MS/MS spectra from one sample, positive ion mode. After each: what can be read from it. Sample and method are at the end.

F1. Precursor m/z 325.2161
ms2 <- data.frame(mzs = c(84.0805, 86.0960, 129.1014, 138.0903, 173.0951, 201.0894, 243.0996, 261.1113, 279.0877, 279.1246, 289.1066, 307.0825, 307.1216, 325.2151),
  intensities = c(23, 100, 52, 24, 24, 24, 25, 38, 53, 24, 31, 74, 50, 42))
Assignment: Low-mass fragments fit 86.0960 C5H12N+, 84.0805 C5H10N+. Possible markers: 86.0960 (leucine or isoleucine immonium), 84.0805 (lysine or pipecolate immonium). Observed at 3.9 min.

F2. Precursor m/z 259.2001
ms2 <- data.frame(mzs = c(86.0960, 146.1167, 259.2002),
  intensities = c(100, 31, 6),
  assignment = c("C5H12N+", "C7H16NO2+", "precursor"))
Assignment: Tentatively Leu-leu-ome, COC(=O)C(CC(C)C)NC(=O)C(N)CC(C)C or a related isomer (C13H26N2O3, [M+H]+). Class: Carboxylic acids and derivatives. Observed at 4.0 min.
Chance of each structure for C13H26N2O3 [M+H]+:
Leu-leu-ome, COC(=O)C(CC(C)C)NC(=O)C(N)CC(C)C: 0.52
not listed: 0.48

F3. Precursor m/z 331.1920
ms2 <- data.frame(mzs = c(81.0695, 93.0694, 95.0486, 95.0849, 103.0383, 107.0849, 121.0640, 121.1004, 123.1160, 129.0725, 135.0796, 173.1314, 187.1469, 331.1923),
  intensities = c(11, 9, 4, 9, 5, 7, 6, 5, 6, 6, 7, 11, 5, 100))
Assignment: Formula candidates: C17H31O4S+ (100% of fragment height). If right, neutral C17H30O4S, [M+H]+. Assuming C17H31O4S+: peaks explained: 187.1469 C14H19+, 173.1314 C13H17+, 135.0796 C9H11O+, 129.0725 C7H13S+, 123.1160 C9H15+, 121.1004 C9H13+, 121.0640 C8H9O+, 107.0849 C8H11+, 103.0383 C4H7O3+, 95.0849 C7H11+, 95.0486 C6H7O+, 93.0694 C7H9+, 81.0695 C6H9+. Observed at 4.0 min.

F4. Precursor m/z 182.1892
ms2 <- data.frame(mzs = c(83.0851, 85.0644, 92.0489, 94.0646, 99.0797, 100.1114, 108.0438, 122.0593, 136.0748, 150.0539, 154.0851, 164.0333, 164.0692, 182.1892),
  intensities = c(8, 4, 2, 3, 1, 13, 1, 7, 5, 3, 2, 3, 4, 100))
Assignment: Ion formula C12H24N+; adduct and structure open. Observed at 4.0 min.

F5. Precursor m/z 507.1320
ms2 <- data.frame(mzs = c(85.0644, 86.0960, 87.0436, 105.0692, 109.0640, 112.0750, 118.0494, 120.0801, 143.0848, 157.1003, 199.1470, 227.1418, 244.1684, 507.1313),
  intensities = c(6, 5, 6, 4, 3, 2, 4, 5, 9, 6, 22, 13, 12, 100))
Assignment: Low-mass fragments fit 157.1003 C12H13+, 143.0848 C11H11+, 120.0801 C8H10N+, 118.0494 C4H8NO3+, 112.0750 C6H10NO+, 109.0640 C7H9O+, 105.0692 C8H9+, 87.0436 C4H7O2+, 86.0960 C5H12N+, 85.0644 C5H9O+. Possible markers: 120.0801 (phenylalanine immonium), 86.0960 (leucine or isoleucine immonium). Observed at 4.0 min.

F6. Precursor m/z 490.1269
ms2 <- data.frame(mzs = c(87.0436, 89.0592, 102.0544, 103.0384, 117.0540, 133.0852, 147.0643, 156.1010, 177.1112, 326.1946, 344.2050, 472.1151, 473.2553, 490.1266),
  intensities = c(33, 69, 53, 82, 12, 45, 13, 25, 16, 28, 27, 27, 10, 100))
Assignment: Formula candidates: C30H20NO6+ (82% of fragment height); C22H29KNO7S+ (91% of fragment height). Low-mass fragments fit 156.1010 C8H14NO2+, 147.0643 C6H11O4+, 133.0852 C6H13O3+, 117.0540 C5H9O3+, 103.0384 C4H7O3+, 102.0544 C4H8NO2+, 89.0592 C4H9O2+, 87.0436 C4H7O2+. Possible markers: 133.0852 (polyethylene glycol unit), 89.0592 (polyethylene glycol unit). Observed at 4.0 min.

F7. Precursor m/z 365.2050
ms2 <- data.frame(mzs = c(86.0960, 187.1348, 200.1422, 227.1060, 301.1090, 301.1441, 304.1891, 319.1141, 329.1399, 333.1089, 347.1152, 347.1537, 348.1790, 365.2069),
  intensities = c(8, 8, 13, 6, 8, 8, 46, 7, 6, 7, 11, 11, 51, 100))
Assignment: Probably not a sample metabolite as such: calcium adduct ion, CaC13H33N4O5+. Observed at 4.0 min.

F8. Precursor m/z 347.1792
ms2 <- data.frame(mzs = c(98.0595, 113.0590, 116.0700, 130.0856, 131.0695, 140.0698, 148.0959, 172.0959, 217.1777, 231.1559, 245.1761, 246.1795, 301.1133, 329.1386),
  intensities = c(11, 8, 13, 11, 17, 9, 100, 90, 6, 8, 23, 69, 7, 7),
  assignment = c("C5H8NO+", "C6H9O2+", "C5H10NO2+", "C6H12NO2+", "C6H11O3+", "C7H10NO2+", "C6H14NO3+", "C8H14NO3+", "C12H25O3+", NA, NA, NA, NA, NA))
Assignment: Ion formula probably C15H27N2O7+. Observed at 4.1 min.

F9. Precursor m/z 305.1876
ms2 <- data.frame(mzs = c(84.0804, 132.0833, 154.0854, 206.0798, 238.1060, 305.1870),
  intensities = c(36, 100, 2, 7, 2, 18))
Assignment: Formula candidates: C14H29N2O3S+ (64% of fragment height). Low-mass fragments fit 84.0804 C5H10N+. Possible markers: 84.0804 (lysine or pipecolate immonium). Observed at 4.1 min.

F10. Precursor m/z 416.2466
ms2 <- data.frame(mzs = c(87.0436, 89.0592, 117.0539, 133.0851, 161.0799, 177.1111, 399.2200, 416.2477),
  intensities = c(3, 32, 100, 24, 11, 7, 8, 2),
  assignment = c(NA, "C4H9O2+", "C5H9O3+", "C6H13O3+", "C7H13O4+", "C8H17O4+", "C17H35O10+", "precursor"))
Assignment: Tentatively COC(=O)COCCOCCOCCOCCOCCOCCOCCO or a related isomer (C17H34O10, [M+NH4]+). Class: Carboxylic acids and derivatives. Observed at 4.2 min.
Chance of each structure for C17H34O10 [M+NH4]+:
COC(=O)COCCOCCOCCOCCOCCOCCOCCO: 0.38
not listed: 0.62

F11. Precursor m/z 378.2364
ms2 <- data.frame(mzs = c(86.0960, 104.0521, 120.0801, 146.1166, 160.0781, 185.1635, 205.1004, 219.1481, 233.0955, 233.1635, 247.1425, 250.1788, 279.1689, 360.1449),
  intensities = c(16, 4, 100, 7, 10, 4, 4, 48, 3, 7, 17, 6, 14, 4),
  assignment = c("C5H12N+", NA, "C8H10N+", "C7H16NO2+", NA, "C10H21N2O+", "C16H13+", "C13H19N2O+", NA, "C14H21N2O+", "C14H19N2O2+", "C15H24NO2+", "C15H23N2O3+", NA))
Assignment: Tentatively Phe-Leu-Val, CC(C)CC(NC(=O)C(N)Cc1ccccc1)C(=O)NC(C(=O)O)C(C)C or a related isomer (C20H31N3O4, [M+H]+). Observed at 4.2 min.

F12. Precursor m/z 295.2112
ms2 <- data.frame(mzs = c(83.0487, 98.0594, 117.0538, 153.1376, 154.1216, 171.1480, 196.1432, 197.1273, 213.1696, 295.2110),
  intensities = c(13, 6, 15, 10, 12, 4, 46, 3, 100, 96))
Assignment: Formula candidates: C15H27N4O2+ (70% of fragment height). Low-mass fragments fit 154.1216 C9H16NO+, 153.1376 C9H17N2+, 98.0594 C5H8NO+, 83.0487 C5H7O+. Observed at 4.2 min.

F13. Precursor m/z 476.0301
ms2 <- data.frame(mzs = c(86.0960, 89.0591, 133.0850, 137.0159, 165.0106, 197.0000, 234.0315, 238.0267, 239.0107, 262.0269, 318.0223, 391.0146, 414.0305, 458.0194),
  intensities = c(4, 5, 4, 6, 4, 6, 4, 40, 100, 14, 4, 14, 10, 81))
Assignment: Neutral losses: H2O to 458.0194. Low-mass fragments fit 89.0591 C4H9O2+. Observed at 4.2 min.

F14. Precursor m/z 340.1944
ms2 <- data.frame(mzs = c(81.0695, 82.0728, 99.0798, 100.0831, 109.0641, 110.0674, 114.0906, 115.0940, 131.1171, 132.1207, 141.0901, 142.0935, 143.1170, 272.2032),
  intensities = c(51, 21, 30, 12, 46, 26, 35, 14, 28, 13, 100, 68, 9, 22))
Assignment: Low-mass fragments fit 143.1170 C7H15N2O+, 141.0901 C8H13O2+, 131.1171 C6H15N2O+, 114.0906 C6H12NO+, 109.0641 C7H9O+, 99.0798 C6H11O+, 81.0695 C6H9+. Observed at 4.2 min.

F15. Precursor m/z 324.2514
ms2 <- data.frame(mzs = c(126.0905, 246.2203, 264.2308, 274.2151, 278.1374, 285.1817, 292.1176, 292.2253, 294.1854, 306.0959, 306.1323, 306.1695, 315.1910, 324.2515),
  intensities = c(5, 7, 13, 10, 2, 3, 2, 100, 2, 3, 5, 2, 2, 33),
  assignment = c("C7H12NO+", "C17H28N+", "C17H30NO+", "C18H28NO+", NA, NA, NA, "C18H30NO2+", NA, NA, NA, NA, NA, "precursor"))
Assignment: Ion C19H34NO3+, likely [M+H]+ of C19H33NO3; structure open. Observed at 4.3 min.

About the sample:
Source given for the study: environmental samples
Mass spectrometer: Q Exactive
Preparation in this study: PPL solid-phase extraction of seawater and aerosol samples, methanol elution, LC-MS on Q Exactive.
Extract: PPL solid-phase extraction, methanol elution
Time: bloom 3
Material: seawater dissolved organic matter
Data set: IIN - MART2018 Sea Spray Aerosol
Repository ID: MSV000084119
